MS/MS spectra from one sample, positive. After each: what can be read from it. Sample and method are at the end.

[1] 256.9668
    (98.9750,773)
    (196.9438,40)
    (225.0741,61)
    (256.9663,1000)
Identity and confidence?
Reads as inorganic or metal-containing ion. A better scan would help confirm this. RT 71 s.

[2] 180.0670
    (65.0399,115)
    (93.0305,31)
    (94.0651,344) (C6H8N+)
    (134.0592,53) (C8H8NO+)
    (135.0615,55)
    (162.0541,1000) (C9H8NO2+)
    (163.0608,58)
Best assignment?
Tentatively 3-acetamidobenzoic acid, CC(=O)Nc1cccc(C(=O)O)c1 (C9H9NO3, [M+H]+). RT 78 s.
Structure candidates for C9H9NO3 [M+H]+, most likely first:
  3-acetamidobenzoic acid, CC(=O)Nc1cccc(C(=O)O)c1 52%
  not listed 48%

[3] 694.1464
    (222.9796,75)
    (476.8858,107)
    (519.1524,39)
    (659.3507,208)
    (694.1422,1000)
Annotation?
Ion formula probably C36H31N3O6P3+. A better scan would help confirm this. RT 132 s.

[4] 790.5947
    (85.1009,126) (C6H13+)
    (97.0639,54) (C6H9O+)
    (99.0829,105)
    (115.0745,96) (C6H11O2+)
    (117.0905,1000) (C6H13O2+)
    (118.0971,90)
    (145.0867,73) (C7H13O3+)
    (175.1343,448)
    (217.1788,107) (C12H25O3+)
    (233.1734,107) (C12H25O4+)
    (291.2154,244) (C15H31O5+)
    (367.2672,225) (C18H39O7+)
    (483.3499,45) (C24H51O9+)
    (683.3874,47)
    (773.4731,44)
    (773.5560,282)
    (774.5493,32)
    (790.5880,614) (C39H84NO14+ (precursor))
Annotation?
Likely CC(O)COC(C)COC(C)COC(C)COC(C)COC(C)COC(C)COC(C)COC(C)COC(C)COC(C)COC(C)COC(C)CO (C39H80O14, [M+NH4]+). RT 176 s.
Structure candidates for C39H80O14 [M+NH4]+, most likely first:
  CC(O)COC(C)COC(C)COC(C)COC(C)COC(C)COC(C)COC(C)COC(C)COC(C)COC(C)COC(C)COC(C)CO 71%
  not listed 29%

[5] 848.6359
    (60.0532,62)
    (87.0456,16)
    (115.0761,31) (C6H11O2+)
    (117.0913,84) (C6H13O2+)
    (175.1326,64) (C9H19O3+)
    (233.1722,32)
    (273.2079,64) (C18H27NO+•)
    (291.2188,24) (C18H29NO2+•)
    (465.3387,14) (C34H43N+•)
    (523.3828,30)
    (581.4304,16)
    (727.4248,18)
    (831.4911,12)
    (831.6068,109) (C42H87O15+)
    (832.5042,14)
    (832.6061,47)
    (848.6306,1000) (C42H90NO15+ (precursor))
Best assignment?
Ion formula probably C42H90NO15+. A better scan would help confirm this. RT 180 s.

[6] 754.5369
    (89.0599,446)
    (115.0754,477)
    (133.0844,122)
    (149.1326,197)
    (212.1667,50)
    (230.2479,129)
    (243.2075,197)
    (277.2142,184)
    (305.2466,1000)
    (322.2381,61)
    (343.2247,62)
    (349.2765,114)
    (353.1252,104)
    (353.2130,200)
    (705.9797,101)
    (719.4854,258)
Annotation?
Fragments with one fitting formula: 149.1326 C11H17+, 115.0754 C6H11O2+, 89.0599 C4H9O2+. Commonly read as 89.0599 (polyethylene glycol unit), though other structures fit. No formula scored well. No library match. RT 181 s.

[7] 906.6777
    (117.0914,120) (C6H13O2+)
    (175.1318,160) (C9H19O3+)
    (251.1810,13)
    (291.2128,24)
    (831.6020,18) (C42H87O15+)
    (889.6425,91) (C45H93O16+)
    (891.3595,15)
    (901.2033,17)
    (906.6727,1000) (C45H96NO16+ (precursor))
Annotation?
Likely CC(O)COC(C)COC(C)COC(C)COC(C)COC(C)COC(C)COC(C)COC(C)COC(C)COC(C)COC(C)COC(C)COC(C)COC(C)CO (C45H92O16, [M+NH4]+). A better scan would help confirm this. RT 182 s.
Structure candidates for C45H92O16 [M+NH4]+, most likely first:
  CC(O)COC(C)COC(C)COC(C)COC(C)COC(C)COC(C)COC(C)COC(C)COC(C)COC(C)COC(C)COC(C)COC(C)COC(C)CO 72%
  not listed 28%

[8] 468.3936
    (69.0692,61) (C5H9+)
    (87.0439,179) (C4H7O2+)
    (89.0597,1000)
    (121.0986,29)
    (133.0864,118)
    (239.1534,31)
    (279.1555,27)
    (283.1693,75)
    (451.3586,50)
Which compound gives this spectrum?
C24H54NO7+; most likely C24H50O7 as [M+NH4]+. No structure assigned. RT 185 s.
Structure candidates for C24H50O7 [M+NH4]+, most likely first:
  Hexaethylene glycol monododecyl ether, CCCCCCCCCCCCOCCOCCOCCOCCOCCOCCO 9%
  CCCCCCCCCCC(C)OCCOCCOCCOCCOCCOCCO (in silico) 5%
  CCCCCCCC(CCCC)OCCOCCOCCOCCOCCOCCO 4%
  not listed 82%

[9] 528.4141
    (71.0855,75) (C5H11+)
    (73.0666,115)
    (85.1018,197) (C6H13+)
    (87.0460,68)
    (89.0599,1000) (C4H9O2+)
    (99.1186,112)
    (133.0867,676) (C6H13O3+)
    (173.1311,24)
    (371.2263,101) (C16H35O9+)
    (511.3833,50) (C26H55O9+)
Which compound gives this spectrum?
Tentatively CCCCCCCCCCOCCOCCOCCOCCOCCOCCOCCOCCO or a related isomer (C26H54O9, [M+NH4]+). RT 186 s.
Structure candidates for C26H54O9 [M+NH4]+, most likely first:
  CCCCCCCCCCOCCOCCOCCOCCOCCOCCOCCOCCO 69%
  not listed 31%

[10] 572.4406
    (71.0685,18)
    (71.0852,79) (C5H11+)
    (73.0656,197) (C4H9O+)
    (83.0827,43)
    (85.1011,414) (C6H13+)
    (87.0404,125)
    (89.0592,1000) (C4H9O2+)
    (90.0623,107)
    (115.0752,181) (C6H11O2+)
    (133.0853,925) (C6H13O3+)
    (177.1125,168) (C8H17O4+)
    (283.1678,41) (C19H23O2+)
    (327.1991,117)
    (371.2239,34)
    (415.2529,58) (C18H39O10+)
    (491.2013,50)
    (572.4356,135) (C28H62NO10+ (precursor))
Annotation?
Tentatively CCCCCCCCCCOCCOCCOCCOCCOCCOCCOCCOCCOCCO or a related isomer (C28H58O10, [M+NH4]+). Class: Organooxygen compounds. RT 187 s.
Structure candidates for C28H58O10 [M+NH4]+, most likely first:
  CCCCCCCCCCOCCOCCOCCOCCOCCOCCOCCOCCOCCO 32%
  CC(C)CCCCCCCOCCOCCOCCOCCOCCOCCOCCOCCOCCO 4%
  not listed 64%

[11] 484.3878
    (71.0863,170) (C5H11+)
    (72.0901,35)
    (73.0266,98)
    (73.0650,177) (C4H9O+)
    (85.1031,108)
    (87.0442,37)
    (89.0601,1000) (C4H9O2+)
    (90.0623,39)
    (117.0899,22)
    (133.0864,328) (C6H13O3+)
    (135.0809,46) (C9H11O+)
    (177.1138,61)
    (273.2421,32)
    (283.1729,29)
    (327.1991,53)
    (328.1974,35)
    (403.1040,45)
    (405.2622,34)
What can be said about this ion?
Tentatively CCCCCCCCCCOCCOCCOCCOCCOCCOCCOCCO or a related isomer (C24H50O8, [M+NH4]+). RT 188 s.
Structure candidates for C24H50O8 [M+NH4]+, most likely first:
  CCCCCCCCCCOCCOCCOCCOCCOCCOCCOCCO 38%
  not listed 62%

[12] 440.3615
    (60.0526,135)
    (71.0860,243) (C5H11+)
    (73.0644,69) (C4H9O+)
    (83.0865,54)
    (85.1007,111) (C6H13+)
    (87.0460,54)
    (89.0597,1000) (C4H9O2+)
    (99.0976,34)
    (117.0226,35)
    (133.0865,551) (C6H13O3+)
    (177.1111,35)
    (180.9811,45)
    (195.1204,101)
    (216.9536,35)
    (239.1472,94)
    (271.2792,51)
    (283.1735,135) (C12H27O7+)
    (336.2377,39)
Which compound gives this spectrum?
Tentatively CCCCCCCCCCOCCOCCOCCOCCOCCOCCO or a related isomer (C22H46O7, [M+NH4]+). RT 189 s.
Structure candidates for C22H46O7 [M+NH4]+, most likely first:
  CCCCCCCCCCOCCOCCOCCOCCOCCOCCO 60%
  CC(C)CCCCCCCOCCOCCOCCOCCOCCOCCO 6%
  not listed 34%

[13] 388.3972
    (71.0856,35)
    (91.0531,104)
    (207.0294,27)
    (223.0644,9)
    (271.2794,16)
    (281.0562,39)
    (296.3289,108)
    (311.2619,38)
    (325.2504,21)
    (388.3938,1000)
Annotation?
N-Benzyldimethylstearyl ammonium, CCCCCCCCCCCCCCCCCC[N+](C)(C)Cc1ccccc1 or a close isomer (C27H50N, [M]+). RT 193 s.

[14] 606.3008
    (86.0971,49) (C5H12N+)
    (90.0894,8)
    (104.1054,28)
    (162.9535,26)
    (280.1471,6)
    (506.2991,7)
    (547.2223,331) (C27H41KO7P+)
    (548.2261,46)
    (597.2992,7)
    (606.2949,1000) (C30H50KNO7P+ (precursor))
Best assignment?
Probably LPC 22:6, C30H50NO7P, as [M+K]+. This ion alone may not settle the call. RT 196 s.

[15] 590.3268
    (71.0852,15)
    (73.0652,13)
    (86.0968,87) (C5H12N+)
    (89.0607,30)
    (104.1062,31) (C5H14NO+)
    (146.9816,42) (C2H5NaO4P+)
    (191.1062,10)
    (215.0674,14)
    (306.1155,13)
    (309.1841,16)
    (407.2567,33)
    (447.2567,10)
    (489.4314,10)
    (531.2472,438) (C27H41NaO7P+)
    (532.2518,30)
    (573.4052,35)
    (582.3701,16)
    (590.3220,1000) (C30H50NNaO7P+ (precursor))
Annotation?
A weak lead: LPC 22:6, C30H50NO7P, [M+Na]+. RT 197 s.

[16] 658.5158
    (71.0852,91) (C5H11+)
    (85.1019,52) (C6H13+)
    (87.0424,39)
    (89.0602,175) (C4H9O2+)
    (111.1166,15) (C8H15+)
    (113.1322,9)
    (117.0902,22) (C6H13O2+)
    (125.1302,7)
    (133.0858,149) (C6H13O3+)
    (177.1126,23) (C8H17O4+)
    (309.1915,10)
    (315.2878,12) (C19H39O3+)
    (459.2793,41) (C20H43O11+)
    (542.3189,7)
    (597.4606,9)
    (641.4843,269) (C33H69O11+)
    (642.4833,26)
    (658.5106,1000) (C33H72NO11+ (precursor))
Which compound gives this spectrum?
Tentatively C13-Alcohol-10-ethoxylate, CCCCCCCCCCCCCOCCOCCOCCOCCOCCOCCOCCOCCOCCOCCO or a related isomer (C33H68O11, [M+NH4]+). A better scan would help confirm this. RT 202 s.
Structure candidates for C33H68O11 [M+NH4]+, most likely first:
  C13-Alcohol-10-ethoxylate, CCCCCCCCCCCCCOCCOCCOCCOCCOCCOCCOCCOCCOCCOCCO 33%
  CC(C)CCCCCCCCCCOCCOCCOCCOCCOCCOCCOCCOCCOCCOCCO 4%
  not listed 63%

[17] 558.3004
    (83.0843,15)
    (86.0963,137) (C5H12N+)
    (89.0595,16)
    (91.0634,14)
    (104.1075,1000) (C5H14NO+)
    (105.1076,12)
    (162.9569,59)
    (177.1093,11)
    (499.2211,373) (C23H41KO7P+)
    (500.2262,70)
    (558.2948,113) (C26H50KNO7P+ (precursor))
Best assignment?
A weak lead: LPC 18:2, C26H50NO7P, [M+K]+. RT 204 s.

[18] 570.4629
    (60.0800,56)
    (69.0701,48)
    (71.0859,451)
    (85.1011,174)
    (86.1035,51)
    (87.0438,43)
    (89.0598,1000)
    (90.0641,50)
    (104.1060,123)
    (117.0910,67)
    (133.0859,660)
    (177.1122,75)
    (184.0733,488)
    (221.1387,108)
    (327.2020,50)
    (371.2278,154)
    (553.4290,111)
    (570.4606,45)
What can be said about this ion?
Precursor loses NH3 to 553.4290. Fragments with one fitting formula: 133.0859 C6H13O3+, 104.1060 C5H14NO+, 89.0598 C4H9O2+, 85.1011 C6H13+, 71.0859 C5H11+, 60.0800 C3H10N+. Commonly read as 133.0859 (polyethylene glycol unit), 89.0598 (polyethylene glycol unit), though other structures fit. No formula scored well. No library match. RT 205 s.

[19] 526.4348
    (71.0857,140) (C5H11+)
    (85.1003,78) (C6H13+)
    (89.0596,331)
    (99.1150,26)
    (112.1189,31)
    (117.0899,30)
    (133.0853,279)
    (135.1005,24)
    (177.1101,93)
    (221.1396,35)
    (271.2638,77) (C17H35O2+)
    (315.2876,74)
    (327.2021,212) (C14H31O8+)
    (385.2784,36)
    (421.3527,34)
    (509.4042,1000) (C27H57O8+)
    (510.4108,47)
    (526.4307,532) (C27H60NO8+ (precursor))
What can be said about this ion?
C27H60NO8+; most likely C27H56O8 as [M+NH4]+. No structure assigned. Class: Organooxygen compounds. RT 207 s.
Structure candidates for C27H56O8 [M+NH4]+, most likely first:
  CCCCCCCCCCCCCOCCOCCOCCOCCOCCOCCOCCO 23%
  CC(C)CCCCCCCCCCOCCOCCOCCOCCOCCOCCOCCO 16%
  not listed 61%

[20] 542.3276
    (86.0970,102) (C5H12N+)
    (88.0396,25) (C3H6NO2+)
    (104.1067,473) (C5H14NO+)
    (141.0915,18)
    (146.9799,17)
    (243.1608,26)
    (461.2435,24)
    (483.2516,246)
    (483.3451,69)
    (484.2510,14)
    (542.3201,1000) (C26H50NNaO7P+ (precursor))
Which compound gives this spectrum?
C26H50NNaO7P+; most likely C26H50NO7P as [M+Na]+. No structure assigned. Class: Glycerophospholipids. RT 208 s.

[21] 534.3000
    (60.0803,40) (C3H10N+)
    (71.0730,28)
    (86.0958,197) (C5H12N+)
    (87.0455,33)
    (87.0990,12)
    (104.1074,1000) (C5H14NO+)
    (105.1106,26)
    (111.0800,19)
    (162.9557,27)
    (248.1673,15)
    (475.2227,326) (C21H41KO7P+)
    (475.2822,11)
    (476.2215,33)
    (534.2944,92) (C24H50KNO7P+ (precursor))
Best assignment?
Probably LPC 16:0, C24H50NO7P, as [M+K]+. RT 214 s.

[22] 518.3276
    (71.0729,14)
    (86.0971,214) (C5H12N+)
    (104.1072,761) (C5H14NO+)
    (105.1106,27)
    (146.9814,95) (C2H5NaO4P+)
    (313.2731,69) (C19H37O3+)
    (415.2257,25)
    (459.2484,1000) (C21H41NaO7P+)
    (460.2516,116)
    (518.3224,150) (C24H50NNaO7P+ (precursor))
What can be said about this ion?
Probably LPC 16:0, C24H50NO7P, as [M+Na]+. RT 215 s.

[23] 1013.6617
    (104.1068,60) (C5H14NO+)
    (459.2477,35)
    (518.3224,280)
    (519.3228,13)
    (1013.6540,1000) (C48H100N2NaO14P2+ (precursor))
Best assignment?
Ion formula probably C48H100N2NaO14P2+. This ion alone may not settle the call. RT 218 s.

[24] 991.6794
    (104.1078,49) (C5H14NO+)
    (184.0697,15)
    (478.3293,8)
    (496.3375,156)
    (599.4390,15)
    (991.6713,1000) (C48H101N2O14P2+ (precursor))
What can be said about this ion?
Ion formula probably C48H101N2O14P2+. RT 218 s.

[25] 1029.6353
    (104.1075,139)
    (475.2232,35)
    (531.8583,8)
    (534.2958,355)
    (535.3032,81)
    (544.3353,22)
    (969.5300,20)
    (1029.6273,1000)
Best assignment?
Ion formula probably C48H100KN2O14P2+. This ion alone may not settle the call. RT 219 s.

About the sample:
Mass spectrometer: 6560 Q-TOF LC/MS
Study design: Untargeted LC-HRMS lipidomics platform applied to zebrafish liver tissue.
Run type: pooled QC
Project: Lipidomics of zebrafish liver tissues
Accession: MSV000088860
